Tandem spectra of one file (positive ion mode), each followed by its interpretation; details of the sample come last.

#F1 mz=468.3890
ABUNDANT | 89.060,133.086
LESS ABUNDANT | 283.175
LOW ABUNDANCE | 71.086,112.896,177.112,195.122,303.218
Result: Ion C24H54NO7+, likely [M+NH4]+ of C24H50O7; structure open. Class: Organooxygen compounds. (p = 0.83). Elutes at 1.8 min.
Fragment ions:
m/z 283.175 C12H27O7+
m/z 195.122 C8H19O5+
m/z 71.086 C5H11+
Chance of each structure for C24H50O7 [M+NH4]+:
Hexaethylene glycol monododecyl ether, CCCCCCCCCCCCOCCOCCOCCOCCOCCOCCO: 0.21
CCCCCCCCCCC(C)OCCOCCOCCOCCOCCOCCO (in silico): 0.05
none of these: 0.74

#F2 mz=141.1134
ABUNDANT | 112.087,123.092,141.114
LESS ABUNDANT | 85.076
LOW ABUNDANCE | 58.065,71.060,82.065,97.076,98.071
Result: Tentatively Methenamine, C1N2CN3CN1CN(C2)C3 (C6H12N4, [M+H]+). (p = 0.57). Elutes at 1.8 min.
Fragment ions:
m/z 141.114 C6H13N4+ precursor
m/z 112.087 C5H10N3+ (CH3N lost)
m/z 98.071 C4H8N3+ (C2H5N lost)
m/z 97.076 C5H9N2+ (CH4N2 lost)
m/z 85.076 C4H9N2+ (C2H4N2 lost)
m/z 82.065 C5H8N+ (CH5N3 lost)
m/z 71.060 C3H7N2+ (C3H6N2 lost)
m/z 58.065 C3H8N+ (C3H5N3 lost)
Chance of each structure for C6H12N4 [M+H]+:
Methenamine, C1N2CN3CN1CN(C2)C3: 0.57
1,3,5-triazatricyclo[3.3.1.03,7]nonan-7-amine, NC12CN3CN(CN1C3)C2: 0.05
1,2,3,4,5,6,7,8-octahydropyrazino[2,3-b]pyrazine, C1CNC2=C(N1)NCCN2: 0.05
none of these: 0.33

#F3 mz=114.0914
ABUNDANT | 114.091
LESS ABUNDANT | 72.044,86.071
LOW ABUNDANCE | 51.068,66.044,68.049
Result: Ion C6H12NO+, likely [M+H]+ of C6H11NO; structure open. Elutes at 2.0 min.

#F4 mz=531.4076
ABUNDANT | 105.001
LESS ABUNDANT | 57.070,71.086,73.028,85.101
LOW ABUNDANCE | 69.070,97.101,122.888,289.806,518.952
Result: Likely CCCCCCCCCCCCOC(=O)CCSCCC(=O)OCCCCCCC(O)CCCCC or a close isomer (C30H58O5S, [M+H]+). (p = 0.83). Elutes at 2.0 min.
Fragment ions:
m/z 105.001 C3H5O2S+
m/z 97.101 C7H13+
m/z 85.101 C6H13+
m/z 73.028 C3H5O2+
m/z 71.086 C5H11+
m/z 69.070 C5H9+
m/z 57.070 C4H9+
Chance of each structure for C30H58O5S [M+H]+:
Didodecyl 3,3'-sulphinylbispropionate, CCCCCCCCCCCCOC(=O)CC[S+]([O-])CCC(=O)OCCCCCCCCCCCC: 0.30
CCCCCCCCCCCCOC(=O)CCSCCC(=O)OCCCCCCC(O)CCCCC: 0.05
CCCCCCCCCCCCOC(=O)CCSCC(O)C(=O)OCCCCCCCCCCCC: 0.04
CC(C)CCCCCCCCCOC(=O)CC[S+]([O-])CCC(=O)OCCCCCCCCCC(C)C (in silico): 0.03
CCCCCCCCCCCCOC(=O)CCSCCC(=O)OCCCCCCCCCCCCO (in silico): 0.03
none of these: 0.55

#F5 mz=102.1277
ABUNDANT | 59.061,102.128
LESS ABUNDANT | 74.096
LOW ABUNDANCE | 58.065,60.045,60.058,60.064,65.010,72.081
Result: The ion is C6H16N+. Elutes at 1.7 min.

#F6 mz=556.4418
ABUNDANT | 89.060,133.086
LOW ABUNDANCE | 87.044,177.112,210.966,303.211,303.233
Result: [M+NH4]+ of C28H58O9; a weak lead is Octaethylene glycol monododecyl ether, CCCCCCCCCCCCOCCOCCOCCOCCOCCOCCOCCOCCO or something close to it. (p = 0.53). Elutes at 2.2 min.
Fragment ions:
m/z 177.112 C8H17O4+
m/z 133.086 C6H13O3+
m/z 89.060 C4H9O2+
m/z 87.044 C4H7O2+
Chance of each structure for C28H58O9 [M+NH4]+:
Octaethylene glycol monododecyl ether, CCCCCCCCCCCCOCCOCCOCCOCCOCCOCCOCCOCCO: 0.41
none of these: 0.59

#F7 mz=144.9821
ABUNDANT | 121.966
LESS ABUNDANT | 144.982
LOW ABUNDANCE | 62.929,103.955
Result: Reads as inorganic or metal-containing ion. (p = 0.80). Elutes at 1.6 min.

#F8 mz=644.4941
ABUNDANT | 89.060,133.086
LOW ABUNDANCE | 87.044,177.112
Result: Ion C32H70NO11+, likely [M+NH4]+ of C32H66O11; structure open. (p = 0.87). Elutes at 1.7 min.
Fragment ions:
m/z 177.112 C8H17O4+
m/z 133.086 C6H13O3+
m/z 89.060 C4H9O2+
m/z 87.044 C4H7O2+
Chance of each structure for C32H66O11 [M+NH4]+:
CCCCCCCCCCCCOCCOCCOCCOCCOCCOCCOCCOCCOCCOCCO: 0.20
CC(C)CC(C)CC(CC(C)C)OCCOCCOCCOCCOCCOCCOCCOCCOCCOCCO: 0.06
CCCCCCCCCCC(C)OCCOCCOCCOCCOCCOCCOCCOCCOCCOCCO (in silico): 0.04
none of these: 0.70

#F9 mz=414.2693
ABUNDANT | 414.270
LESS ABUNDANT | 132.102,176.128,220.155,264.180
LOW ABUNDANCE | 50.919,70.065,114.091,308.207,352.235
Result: Ion C18H40NO9+, likely [M+H]+ of C18H39NO9; structure open. (p = 0.82). Elutes at 1.8 min.
Fragment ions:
m/z 414.270 C18H40NO9+ precursor
m/z 308.207 C14H30NO6+
m/z 264.180 C12H26NO5+
m/z 220.155 C10H22NO4+
m/z 176.128 C8H18NO3+
m/z 132.102 C6H14NO2+
m/z 114.091 C6H12NO+
m/z 70.065 C4H8N+
Chance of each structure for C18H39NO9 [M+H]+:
OCCOCCOCCNCCOCCOCCOCCOCCOCCO: 0.19
OCCOCCOCCN(CCOCCOCCO)CCOCCOCCO: 0.11
OCCOCCOCCOCCOCCN(CCOCCO)CCOCCO (in silico): 0.03
none of these: 0.67

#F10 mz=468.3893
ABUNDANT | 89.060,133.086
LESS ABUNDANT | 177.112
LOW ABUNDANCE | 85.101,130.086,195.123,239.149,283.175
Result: Ion C24H54NO7+, likely [M+NH4]+ of C24H50O7; structure open. Class: Organooxygen compounds. (p = 0.82). Elutes at 1.7 min.
Fragment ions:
m/z 283.175 C12H27O7+
Chance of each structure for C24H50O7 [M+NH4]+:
Hexaethylene glycol monododecyl ether, CCCCCCCCCCCCOCCOCCOCCOCCOCCOCCO: 0.21
CCCCCCCCCCC(C)OCCOCCOCCOCCOCCOCCO (in silico): 0.05
none of these: 0.74

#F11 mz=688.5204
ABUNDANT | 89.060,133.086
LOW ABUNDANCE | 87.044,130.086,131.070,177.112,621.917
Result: Ion C34H74NO12+, likely [M+NH4]+ of C34H70O12; structure open. (p = 0.87). Elutes at 2.0 min.
Fragment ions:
m/z 177.112 C8H17O4+
m/z 133.086 C6H13O3+
m/z 131.070 C6H11O3+
m/z 89.060 C4H9O2+
m/z 87.044 C4H7O2+
Chance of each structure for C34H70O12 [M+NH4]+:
CCCCCCCCCCCCOCCOCCOCCOCCOCCOCCOCCOCCOCCOCCOCCO: 0.19
CCCCCCCCCCC(C)OCCOCCOCCOCCOCCOCCOCCOCCOCCOCCOCCO (in silico): 0.04
none of these: 0.77

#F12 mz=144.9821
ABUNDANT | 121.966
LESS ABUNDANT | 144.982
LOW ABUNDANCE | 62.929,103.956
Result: Reads as inorganic or metal-containing ion. (p = 0.80). Elutes at 2.1 min.

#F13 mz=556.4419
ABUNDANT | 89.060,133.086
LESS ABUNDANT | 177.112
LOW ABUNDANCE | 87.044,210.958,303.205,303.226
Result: [M+NH4]+ of C28H58O9; a weak lead is Octaethylene glycol monododecyl ether, CCCCCCCCCCCCOCCOCCOCCOCCOCCOCCOCCOCCO or something close to it. (p = 0.52). Elutes at 1.7 min.
Fragment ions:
m/z 177.112 C8H17O4+
m/z 133.086 C6H13O3+
m/z 89.060 C4H9O2+
Chance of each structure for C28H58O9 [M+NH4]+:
Octaethylene glycol monododecyl ether, CCCCCCCCCCCCOCCOCCOCCOCCOCCOCCOCCOCCO: 0.41
none of these: 0.59

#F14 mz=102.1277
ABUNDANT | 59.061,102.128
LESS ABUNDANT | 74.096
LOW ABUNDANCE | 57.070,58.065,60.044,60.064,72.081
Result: The ion is C6H16N+. Elutes at 2.0 min.

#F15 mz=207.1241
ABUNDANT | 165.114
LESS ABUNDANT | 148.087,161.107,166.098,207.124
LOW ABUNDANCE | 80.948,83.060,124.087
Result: Ion C10H15N4O+, likely [M+H]+ of C10H14N4O; structure open. (p = 0.79). Elutes at 2.0 min.
Fragment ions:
m/z 207.124 C10H15N4O+ precursor
m/z 166.098 C8H12N3O+ (C2H3N lost)
m/z 165.114 C8H13N4+ (C2H2O lost)
m/z 148.087 C8H10N3+ (C2H5NO lost)
m/z 124.087 C6H10N3+ (C4H5NO lost)
m/z 83.060 C4H7N2+

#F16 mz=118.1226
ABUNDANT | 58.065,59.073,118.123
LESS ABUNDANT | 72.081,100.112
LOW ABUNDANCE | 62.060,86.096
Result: [M+H]+ of C6H15NO, probably N,N-Diethylethanolamine, CCN(CC)CCO. (p = 0.85). Elutes at 1.7 min.
Fragment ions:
m/z 118.123 C6H16NO+ precursor
m/z 100.112 C6H14N+ (H2O lost)
m/z 86.096 C5H12N+ (CH4O lost)
m/z 72.081 C4H10N+ (C2H6O lost)
m/z 62.060 C2H8NO+ (C4H8 lost)
m/z 58.065 C3H8N+ (C3H8O lost)
Chance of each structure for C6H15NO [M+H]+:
N,N-Diethylethanolamine, CCN(CC)CCO: 0.85
none of these: 0.15

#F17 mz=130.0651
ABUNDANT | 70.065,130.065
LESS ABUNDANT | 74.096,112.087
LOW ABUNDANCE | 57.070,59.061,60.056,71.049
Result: Best ion formula, uncertain: C9H8N+. Elutes at 2.1 min.

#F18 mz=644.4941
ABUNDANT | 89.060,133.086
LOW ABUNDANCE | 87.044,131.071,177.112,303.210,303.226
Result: Ion C32H70NO11+, likely [M+NH4]+ of C32H66O11; structure open. Class: Organooxygen compounds. (p = 0.87). Elutes at 2.1 min.
Fragment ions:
m/z 177.112 C8H17O4+
m/z 133.086 C6H13O3+
m/z 89.060 C4H9O2+
m/z 87.044 C4H7O2+
Chance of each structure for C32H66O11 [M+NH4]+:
CCCCCCCCCCCCOCCOCCOCCOCCOCCOCCOCCOCCOCCOCCO: 0.20
CC(C)CC(C)CC(CC(C)C)OCCOCCOCCOCCOCCOCCOCCOCCOCCOCCO: 0.06
CCCCCCCCCCC(C)OCCOCCOCCOCCOCCOCCOCCOCCOCCOCCO (in silico): 0.04
none of these: 0.70

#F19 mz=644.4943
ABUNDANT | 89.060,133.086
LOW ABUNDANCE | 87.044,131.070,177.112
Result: Ion C32H70NO11+, likely [M+NH4]+ of C32H66O11; structure open. Class: Organooxygen compounds. (p = 0.88). Elutes at 1.9 min.
Fragment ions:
m/z 177.112 C8H17O4+
m/z 133.086 C6H13O3+
m/z 89.060 C4H9O2+
m/z 87.044 C4H7O2+
Chance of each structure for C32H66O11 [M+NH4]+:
CCCCCCCCCCCCOCCOCCOCCOCCOCCOCCOCCOCCOCCOCCO: 0.20
CC(C)CC(C)CC(CC(C)C)OCCOCCOCCOCCOCCOCCOCCOCCOCCOCCO: 0.06
CCCCCCCCCCC(C)OCCOCCOCCOCCOCCOCCOCCOCCOCCOCCO (in silico): 0.04
none of these: 0.70

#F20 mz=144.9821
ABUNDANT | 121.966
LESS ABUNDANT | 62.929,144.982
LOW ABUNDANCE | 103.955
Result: Reads as inorganic or metal-containing ion. (p = 0.80). Elutes at 1.8 min.

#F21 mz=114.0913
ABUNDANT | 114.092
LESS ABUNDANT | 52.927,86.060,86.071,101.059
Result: Ion C6H12NO+, likely [M+H]+ of C6H11NO; structure open. Elutes at 1.7 min.

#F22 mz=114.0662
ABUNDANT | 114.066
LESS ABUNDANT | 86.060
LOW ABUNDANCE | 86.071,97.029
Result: Ion C4H8N3O+, likely [M+H]+ of C4H7N3O; structure open. Elutes at 1.6 min.

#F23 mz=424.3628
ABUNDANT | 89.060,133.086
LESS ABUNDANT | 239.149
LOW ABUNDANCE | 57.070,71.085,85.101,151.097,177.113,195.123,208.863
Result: Likely Laureth-5, CCCCCCCCCCCCOCCOCCOCCOCCOCCO or a close isomer (C22H46O6, [M+NH4]+). (p = 0.77). Elutes at 1.7 min.
Fragment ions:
m/z 239.149 C10H23O6+
m/z 195.123 C8H19O5+
m/z 151.097 C6H15O4+
m/z 85.101 C6H13+
m/z 71.085 C5H11+
m/z 57.070 C4H9+
Chance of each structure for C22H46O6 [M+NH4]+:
Laureth-5, CCCCCCCCCCCCOCCOCCOCCOCCOCCO: 0.24
CCCCCCCCCCC(C)OCCOCCOCCOCCOCCO: 0.17
CCCCCCCCCC(CC)OCCOCCOCCOCCOCCO: 0.09
CCCCCCCC(CCCC)OCCOCCOCCOCCOCCO: 0.04
none of these: 0.46

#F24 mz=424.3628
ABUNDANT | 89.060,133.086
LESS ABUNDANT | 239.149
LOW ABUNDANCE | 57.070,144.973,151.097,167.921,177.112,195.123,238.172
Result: Likely Laureth-5, CCCCCCCCCCCCOCCOCCOCCOCCOCCO or a close isomer (C22H46O6, [M+NH4]+). (p = 0.76). Elutes at 1.9 min.
Fragment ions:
m/z 239.149 C10H23O6+
m/z 195.123 C8H19O5+
m/z 151.097 C6H15O4+
m/z 57.070 C4H9+
Chance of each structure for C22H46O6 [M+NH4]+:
Laureth-5, CCCCCCCCCCCCOCCOCCOCCOCCOCCO: 0.24
CCCCCCCCCCC(C)OCCOCCOCCOCCOCCO: 0.17
CCCCCCCCCC(CC)OCCOCCOCCOCCOCCO: 0.09
CCCCCCCC(CCCC)OCCOCCOCCOCCOCCO: 0.04
none of these: 0.46

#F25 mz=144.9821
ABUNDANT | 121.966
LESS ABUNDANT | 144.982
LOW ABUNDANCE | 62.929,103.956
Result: Reads as inorganic or metal-containing ion. (p = 0.80). Elutes at 2.0 min.

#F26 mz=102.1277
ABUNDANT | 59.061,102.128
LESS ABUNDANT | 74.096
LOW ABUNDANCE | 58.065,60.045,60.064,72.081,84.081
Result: The ion is C6H16N+. Elutes at 1.8 min.

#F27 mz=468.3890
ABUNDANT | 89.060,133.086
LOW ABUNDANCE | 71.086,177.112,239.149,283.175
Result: Ion C24H54NO7+, likely [M+NH4]+ of C24H50O7; structure open. (p = 0.89). Elutes at 2.2 min.
Fragment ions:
m/z 283.175 C12H27O7+
Chance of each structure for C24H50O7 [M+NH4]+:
Hexaethylene glycol monododecyl ether, CCCCCCCCCCCCOCCOCCOCCOCCOCCOCCO: 0.10
CCCCCCCCCCC(C)OCCOCCOCCOCCOCCOCCO (in silico): 0.05
CCCCCCCC(CCCC)OCCOCCOCCOCCOCCOCCO: 0.04
none of these: 0.81

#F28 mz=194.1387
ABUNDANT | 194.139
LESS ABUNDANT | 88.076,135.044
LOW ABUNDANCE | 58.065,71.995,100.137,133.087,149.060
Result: Best ion formula, uncertain: C8H20NO4+. Elutes at 2.1 min.

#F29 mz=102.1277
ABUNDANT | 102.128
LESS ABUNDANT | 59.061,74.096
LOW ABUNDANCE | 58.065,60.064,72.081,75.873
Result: Ion C6H16N+, likely [M+H]+ of C6H15N; structure open. (p = 0.92). Elutes at 2.1 min.
Fragment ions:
m/z 102.128 C6H16N+ precursor
m/z 74.096 C4H12N+ (C2H4 lost)
m/z 72.081 C4H10N+ (C2H6 lost)
m/z 58.065 C3H8N+ (C3H8 lost)
Chance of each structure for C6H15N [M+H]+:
Triethylamine, CCN(CC)CC: 0.34
N,N-dimethylbutylamine, CCCCN(C)C: 0.04
hexylamine, CCCCCCN: 0.03
none of these: 0.59

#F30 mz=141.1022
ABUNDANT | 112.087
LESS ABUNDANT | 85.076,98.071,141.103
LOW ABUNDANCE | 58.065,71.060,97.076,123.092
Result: Ion C7H13N2O+, likely [M+H]+ of C7H12N2O; structure open. Elutes at 1.9 min.

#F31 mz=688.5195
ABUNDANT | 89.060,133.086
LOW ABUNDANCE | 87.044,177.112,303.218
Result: Ion C34H74NO12+, likely [M+NH4]+ of C34H70O12; structure open. (p = 0.86). Elutes at 1.8 min.
Fragment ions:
m/z 177.112 C8H17O4+
m/z 133.086 C6H13O3+
m/z 89.060 C4H9O2+
m/z 87.044 C4H7O2+
Chance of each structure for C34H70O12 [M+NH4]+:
CCCCCCCCCCCCOCCOCCOCCOCCOCCOCCOCCOCCOCCOCCOCCO: 0.19
CCCCCCCCCCC(C)OCCOCCOCCOCCOCCOCCOCCOCCOCCOCCOCCO (in silico): 0.04
none of these: 0.77

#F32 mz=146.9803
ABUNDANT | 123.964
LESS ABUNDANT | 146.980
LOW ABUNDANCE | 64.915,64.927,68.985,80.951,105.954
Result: Probably not a sample metabolite as such: magnesium adduct ion, MgC2H4N2O2Cl+. (p = 0.69). Elutes at 2.1 min.

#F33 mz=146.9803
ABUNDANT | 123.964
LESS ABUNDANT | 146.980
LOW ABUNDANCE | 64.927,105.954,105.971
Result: Probably not a sample metabolite as such: magnesium adduct ion, MgC2H4N2O2Cl+. (p = 0.69). Elutes at 1.6 min.

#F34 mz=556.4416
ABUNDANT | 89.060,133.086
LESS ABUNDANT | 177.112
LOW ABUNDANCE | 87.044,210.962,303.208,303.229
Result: [M+NH4]+ of C28H58O9; a weak lead is Octaethylene glycol monododecyl ether, CCCCCCCCCCCCOCCOCCOCCOCCOCCOCCOCCOCCO or something close to it. (p = 0.52). Elutes at 1.8 min.
Fragment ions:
m/z 177.112 C8H17O4+
m/z 133.086 C6H13O3+
m/z 89.060 C4H9O2+
Chance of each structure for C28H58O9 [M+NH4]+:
Octaethylene glycol monododecyl ether, CCCCCCCCCCCCOCCOCCOCCOCCOCCOCCOCCOCCO: 0.33
none of these: 0.67

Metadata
Organism or sample type: Komagataella phaffii
Mass spectrometer: Q Exactive HF
Carbon isotope: 12C (unlabelled)
Method: HILIC BEH Amide, positive mode, ddMS2, Q Exactive HF
Study: Komagataella phaffii metabolites BEH Amide 10mM HCOONH4 15min
